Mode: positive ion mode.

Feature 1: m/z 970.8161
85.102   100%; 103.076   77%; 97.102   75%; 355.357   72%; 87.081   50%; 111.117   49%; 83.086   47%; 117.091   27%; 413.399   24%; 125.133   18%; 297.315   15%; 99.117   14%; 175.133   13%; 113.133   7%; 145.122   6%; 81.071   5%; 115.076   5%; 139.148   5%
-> Fragments with one fitting formula: 145.122 C8H17O2+, 125.133 C9H17+, 117.091 C6H13O2+, 113.133 C8H17+, 111.117 C8H15+, 103.076 C5H11O2+, 99.117 C7H15+, 97.102 C7H13+, 87.081 C5H11O+, 85.102 C6H13+, 83.086 C6H11+, 81.071 C6H9+. Elutes at 12.5 min.

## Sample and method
Organism: Mus musculus
MS platform: Q Exactive
Preparation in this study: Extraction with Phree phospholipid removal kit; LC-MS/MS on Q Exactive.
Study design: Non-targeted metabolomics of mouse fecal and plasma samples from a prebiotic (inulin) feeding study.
Sample metadata: extract: Phree phospholipid removal kit; treatment: inulin prebiotic; material: plasma
Title: Plasma and Fecal Samples
